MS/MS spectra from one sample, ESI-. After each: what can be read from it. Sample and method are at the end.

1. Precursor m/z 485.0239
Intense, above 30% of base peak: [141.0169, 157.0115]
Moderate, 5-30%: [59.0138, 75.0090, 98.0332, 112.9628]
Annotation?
Unknown. The spectrum may be mixed. tR 1582 s. Collision energy 30.

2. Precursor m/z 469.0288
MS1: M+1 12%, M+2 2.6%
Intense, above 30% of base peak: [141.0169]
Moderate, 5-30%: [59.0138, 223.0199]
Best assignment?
Reads as salt cluster ion (C12H18O12Na5-). tR 1583 s. Collision energy 30.

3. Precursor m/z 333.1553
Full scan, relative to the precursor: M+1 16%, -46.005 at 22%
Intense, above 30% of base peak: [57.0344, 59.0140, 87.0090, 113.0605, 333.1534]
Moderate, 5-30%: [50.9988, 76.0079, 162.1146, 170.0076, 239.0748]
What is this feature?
Candidate ion formulas, none certain: C15H25O8- (55% of fragment height). Under C15H25O8-: assigned ions: 113.0605 C6H9O2-, 87.0090 C3H3O3-, 59.0140 C2H3O2-, 57.0344 C3H5O-. tR 1583 s. Collision energy 30.

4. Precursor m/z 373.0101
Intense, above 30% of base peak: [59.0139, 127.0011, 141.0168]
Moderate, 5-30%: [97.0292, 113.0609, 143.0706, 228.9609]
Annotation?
No confident match or formula. The spectrum may be mixed. tR 1583 s. Collision energy 30.

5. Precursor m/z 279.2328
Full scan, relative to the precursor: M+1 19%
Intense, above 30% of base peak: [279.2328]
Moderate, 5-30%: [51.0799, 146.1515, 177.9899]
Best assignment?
The ion is C18H31O2-. A better scan would help confirm this. tR 1583 s. Collision energy 30.

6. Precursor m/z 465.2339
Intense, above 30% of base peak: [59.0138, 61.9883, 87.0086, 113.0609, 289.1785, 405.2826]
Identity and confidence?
Ion formula probably C21H37O11-. A better scan would help confirm this. The spectrum may be mixed. tR 1583 s. Collision energy 30.
Peak assignments: m/z 59.0138 C2H3O2-; m/z 87.0086 C3H3O3-; m/z 113.0609 C6H9O2-

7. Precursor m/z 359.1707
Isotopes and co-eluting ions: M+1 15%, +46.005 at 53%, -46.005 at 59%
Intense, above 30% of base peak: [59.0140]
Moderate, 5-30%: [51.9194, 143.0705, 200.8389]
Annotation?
Ion formula probably C17H27O8-. tR 1583 s. Collision energy 30.
Peak assignments: m/z 59.0140 C2H3O2-; m/z 143.0705 C7H11O3-

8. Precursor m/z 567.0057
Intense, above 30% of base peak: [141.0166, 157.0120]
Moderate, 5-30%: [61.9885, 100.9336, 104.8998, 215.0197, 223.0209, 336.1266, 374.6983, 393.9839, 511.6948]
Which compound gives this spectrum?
Reads as salt cluster ion (C14H21O14Na5K-). The spectrum may be mixed. tR 1583 s. Collision energy 30.

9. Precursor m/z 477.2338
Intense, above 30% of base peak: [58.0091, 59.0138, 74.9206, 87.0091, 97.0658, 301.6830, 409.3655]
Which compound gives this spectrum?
Ion formula probably C22H37O11-. The spectrum may be mixed. tR 1583 s. Collision energy 30.
Peak assignments: m/z 59.0138 C2H3O2-; m/z 87.0091 C3H3O3-; m/z 97.0658 C6H9O-

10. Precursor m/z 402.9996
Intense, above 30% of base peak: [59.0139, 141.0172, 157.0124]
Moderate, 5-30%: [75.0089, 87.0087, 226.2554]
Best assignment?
Reads as salt cluster ion (C10H15O10Na3K-). The spectrum may be mixed. tR 1583 s. Collision energy 30.

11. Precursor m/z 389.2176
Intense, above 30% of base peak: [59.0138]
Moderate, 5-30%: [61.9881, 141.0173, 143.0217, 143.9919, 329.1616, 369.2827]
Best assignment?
Ion formula probably C19H33O8-. A better scan would help confirm this. The spectrum may be mixed. tR 1583 s. Collision energy 30.
Peak assignments: m/z 59.0138 C2H3O2-

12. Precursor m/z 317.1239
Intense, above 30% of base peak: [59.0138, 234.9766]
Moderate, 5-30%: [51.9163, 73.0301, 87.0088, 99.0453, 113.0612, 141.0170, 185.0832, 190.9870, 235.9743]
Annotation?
The ion is C14H21O8-. A better scan would help confirm this. The spectrum may be mixed. tR 1584 s. Collision energy 30.
Peak assignments: m/z 59.0138 C2H3O2-; m/z 73.0301 C3H5O2-; m/z 87.0088 C3H3O3-; m/z 99.0453 C5H7O2-; m/z 113.0612 C6H9O2-

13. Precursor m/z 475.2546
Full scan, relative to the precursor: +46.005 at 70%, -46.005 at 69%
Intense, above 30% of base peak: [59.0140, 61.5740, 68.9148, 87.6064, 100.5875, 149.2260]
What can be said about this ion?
Ion formula probably C23H39O10-. This ion alone may not settle the call. Much of the strong signal is not assigned to this ion. tR 1584 s. Collision energy 30.

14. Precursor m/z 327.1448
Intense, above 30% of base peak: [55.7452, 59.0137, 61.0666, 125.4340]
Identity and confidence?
Ion formula probably C16H23O7-. A better scan would help confirm this. The spectrum may be mixed. tR 1584 s. Collision energy 30.
Peak assignments: m/z 59.0137 C2H3O2-; m/z 61.0666 C3H9O-

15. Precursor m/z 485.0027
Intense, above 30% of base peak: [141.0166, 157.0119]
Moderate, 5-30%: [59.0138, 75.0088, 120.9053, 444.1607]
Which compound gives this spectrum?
Reads as salt cluster ion (C10H18O14PNa4-). The spectrum may be mixed. tR 1584 s. Collision energy 30.

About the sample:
Source: Caenorhabditis elegans
Instrument: Thermo Orbitrap ID-X Tribrid
Preparation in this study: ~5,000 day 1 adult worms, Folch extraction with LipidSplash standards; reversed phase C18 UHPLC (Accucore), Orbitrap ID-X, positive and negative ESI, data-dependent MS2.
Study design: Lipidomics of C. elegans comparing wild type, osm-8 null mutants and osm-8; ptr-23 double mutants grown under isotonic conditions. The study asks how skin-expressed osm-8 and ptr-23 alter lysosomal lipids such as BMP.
Material: whole worms (day 1 adults)
Method: negative mode lipidomics, C18
Time: day 1 adult
Medium: NGM plates with OP50, 51 mM NaCl
Genotype: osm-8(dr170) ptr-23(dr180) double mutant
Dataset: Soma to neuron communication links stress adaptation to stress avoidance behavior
